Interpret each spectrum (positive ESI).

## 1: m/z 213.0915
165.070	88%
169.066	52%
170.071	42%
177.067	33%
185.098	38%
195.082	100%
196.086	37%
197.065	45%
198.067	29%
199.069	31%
Not annotated. tR 3.7 min.

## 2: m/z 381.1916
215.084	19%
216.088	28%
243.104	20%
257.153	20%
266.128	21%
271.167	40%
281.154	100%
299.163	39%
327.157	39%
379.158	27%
Composition C20H29O7+; not identified further. This scan alone may not settle the call. tR 4.6 min.

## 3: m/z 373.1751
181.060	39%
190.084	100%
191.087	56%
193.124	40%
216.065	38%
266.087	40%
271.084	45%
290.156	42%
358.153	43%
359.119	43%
Ion formula probably C20H25N2O5+. tR 4.5 min.

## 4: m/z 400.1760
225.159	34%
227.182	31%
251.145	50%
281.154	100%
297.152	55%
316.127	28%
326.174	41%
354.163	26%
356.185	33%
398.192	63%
Ion formula probably C22H26NO6+. This scan alone may not settle the call. tR 4.2 min.

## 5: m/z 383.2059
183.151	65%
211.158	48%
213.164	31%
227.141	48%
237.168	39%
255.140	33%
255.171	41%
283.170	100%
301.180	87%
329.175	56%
Ion formula probably C20H31O7+. tR 3.6 min.

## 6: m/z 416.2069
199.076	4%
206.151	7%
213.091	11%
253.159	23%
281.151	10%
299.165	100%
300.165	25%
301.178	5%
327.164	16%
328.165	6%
Ion formula probably C23H30NO6+. (p = 0.69). tR 4.7 min.
Peak assignments: 299.165 C19H23O3+ | 253.159 C18H21O+ | 213.091 C14H13O2+

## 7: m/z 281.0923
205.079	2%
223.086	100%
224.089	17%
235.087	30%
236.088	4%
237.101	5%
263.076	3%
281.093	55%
Ranked ion formulas (unconfirmed): C16H13N2O3+ (score 0.72, explains 38%). The first would be C16H12N2O3 as [M+H]+. If C16H13N2O3+: assigned ions: 235.087 C15H11N2O+, 223.086 C14H11N2O+. Neutral losses: CH2O2 to 235.087. tR 4.0 min.

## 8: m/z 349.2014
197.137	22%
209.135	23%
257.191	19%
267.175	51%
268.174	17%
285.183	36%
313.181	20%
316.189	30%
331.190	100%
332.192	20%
Ion C20H29O5+, likely [M+H]+ of C20H28O5; structure open. tR 4.0 min.

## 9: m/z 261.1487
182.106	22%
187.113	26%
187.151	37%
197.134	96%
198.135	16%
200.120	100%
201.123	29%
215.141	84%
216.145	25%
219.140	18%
Ion formula probably C16H21O3+. tR 4.0 min.

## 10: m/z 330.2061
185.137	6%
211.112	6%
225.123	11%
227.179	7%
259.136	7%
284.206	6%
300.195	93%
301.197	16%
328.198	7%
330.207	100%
Ion C20H28NO3+, likely [M+H]+ of C20H27NO3; structure open. (p = 0.74). tR 3.5 min.
Peak assignments: 330.207 precursor | 300.195 C19H26NO2+ (loss of CH2O) | 227.179 C17H23+ | 211.112 C15H15O+

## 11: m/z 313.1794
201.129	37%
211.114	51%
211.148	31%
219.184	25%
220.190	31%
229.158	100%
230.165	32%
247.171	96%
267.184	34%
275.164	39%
Composition C20H25O3+; not identified further. Much of the strong signal is not assigned to this ion. tR 4.3 min.

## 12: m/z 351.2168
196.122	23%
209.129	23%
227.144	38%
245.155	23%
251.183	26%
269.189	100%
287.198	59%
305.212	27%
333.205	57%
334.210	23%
Ion C20H31O5+, likely [M+H]+ of C20H30O5; structure open. tR 4.4 min.

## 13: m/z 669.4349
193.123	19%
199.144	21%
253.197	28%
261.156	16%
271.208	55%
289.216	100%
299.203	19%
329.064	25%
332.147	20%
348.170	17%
Ion formula probably C40H61O8+. This scan alone may not settle the call. tR 4.6 min.

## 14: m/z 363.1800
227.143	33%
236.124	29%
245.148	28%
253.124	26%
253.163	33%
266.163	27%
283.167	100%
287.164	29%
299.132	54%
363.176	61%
No confident match or formula. tR 4.1 min.

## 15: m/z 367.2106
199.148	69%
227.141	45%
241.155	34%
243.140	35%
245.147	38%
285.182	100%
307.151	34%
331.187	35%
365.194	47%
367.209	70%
Ion formula probably C20H31O6+. tR 3.8 min.

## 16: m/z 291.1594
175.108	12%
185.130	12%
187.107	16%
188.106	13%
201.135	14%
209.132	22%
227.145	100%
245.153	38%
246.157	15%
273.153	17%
Composition C17H23O4+; not identified further. tR 4.2 min.

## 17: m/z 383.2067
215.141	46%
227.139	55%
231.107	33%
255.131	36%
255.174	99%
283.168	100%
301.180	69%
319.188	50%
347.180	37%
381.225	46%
Ion C20H31O7+, likely [M+H]+ of C20H30O7; structure open. tR 4.2 min.

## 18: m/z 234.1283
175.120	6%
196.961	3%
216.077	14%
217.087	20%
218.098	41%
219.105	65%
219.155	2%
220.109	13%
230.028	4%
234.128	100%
Ion formula probably C17H16N+. This spectrum alone may not be enough to confirm it. tR 4.4 min.

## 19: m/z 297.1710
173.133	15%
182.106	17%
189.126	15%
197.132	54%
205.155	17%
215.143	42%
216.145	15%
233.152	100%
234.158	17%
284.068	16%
Composition C16H25O5+; not identified further. This scan alone may not settle the call. tR 4.1 min.

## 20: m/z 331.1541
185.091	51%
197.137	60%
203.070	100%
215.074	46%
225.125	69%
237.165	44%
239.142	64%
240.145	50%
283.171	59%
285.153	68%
Composition C19H23O5+; not identified further. tR 4.5 min.

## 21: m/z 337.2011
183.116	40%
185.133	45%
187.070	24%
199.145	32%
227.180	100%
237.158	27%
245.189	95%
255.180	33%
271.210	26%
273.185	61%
Ion formula probably C19H29O5+. tR 4.3 min.

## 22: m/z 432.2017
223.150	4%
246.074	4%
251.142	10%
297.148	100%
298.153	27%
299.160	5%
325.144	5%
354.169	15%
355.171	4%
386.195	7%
Ion formula probably C23H30NO7+. (p = 0.66). tR 4.5 min.
Peak assignments: 386.195 C22H28NO5+ (loss of CH2O2) | 354.169 C21H24NO4+ (loss of C2H6O3) | 325.144 C20H21O4+ | 297.148 C19H21O3+ | 251.142 C18H19O+

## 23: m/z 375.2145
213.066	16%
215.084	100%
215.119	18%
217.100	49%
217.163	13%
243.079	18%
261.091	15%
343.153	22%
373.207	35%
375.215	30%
Ion formula probably C20H32NaO5+. This scan alone may not settle the call. Much of the strong signal is not assigned to this ion. tR 4.6 min.

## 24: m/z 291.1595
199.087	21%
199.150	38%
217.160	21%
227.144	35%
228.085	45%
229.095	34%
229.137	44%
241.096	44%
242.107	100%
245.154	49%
Ion formula probably C17H23O4+. Much of the strong signal is not assigned to this ion. tR 4.6 min.

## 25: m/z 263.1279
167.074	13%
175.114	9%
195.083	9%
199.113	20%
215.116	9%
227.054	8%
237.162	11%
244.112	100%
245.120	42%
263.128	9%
Ion formula probably C15H19O4+. This spectrum alone may not be enough to confirm it. Much of the strong signal is not assigned to this ion. tR 3.7 min.

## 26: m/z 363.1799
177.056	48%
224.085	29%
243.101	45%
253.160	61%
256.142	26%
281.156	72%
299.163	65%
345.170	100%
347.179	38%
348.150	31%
Ion C20H27O6+, likely [M+H]+ of C20H26O6; structure open. tR 4.6 min.

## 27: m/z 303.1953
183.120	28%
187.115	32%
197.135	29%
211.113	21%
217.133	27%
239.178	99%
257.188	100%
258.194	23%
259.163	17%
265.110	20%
Ion formula probably C19H27O3+. Much of the strong signal is not assigned to this ion. tR 4.4 min.

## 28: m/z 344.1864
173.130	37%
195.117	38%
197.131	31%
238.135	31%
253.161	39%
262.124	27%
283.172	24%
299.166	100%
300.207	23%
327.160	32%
Composition C20H26NO4+; not identified further. This scan alone may not settle the call. tR 4.4 min.

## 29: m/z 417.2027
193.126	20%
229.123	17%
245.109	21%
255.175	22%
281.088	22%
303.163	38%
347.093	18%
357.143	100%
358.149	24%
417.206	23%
Composition C22H29N2O6+; not identified further. This scan alone may not settle the call. tR 3.9 min.

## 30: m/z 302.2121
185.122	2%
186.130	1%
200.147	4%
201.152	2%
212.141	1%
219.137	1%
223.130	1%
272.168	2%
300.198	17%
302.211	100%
Ion formula probably C19H28NO2+. This scan alone may not settle the call. tR 3.9 min.

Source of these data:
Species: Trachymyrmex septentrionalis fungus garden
Acquired on: maXis
Sample: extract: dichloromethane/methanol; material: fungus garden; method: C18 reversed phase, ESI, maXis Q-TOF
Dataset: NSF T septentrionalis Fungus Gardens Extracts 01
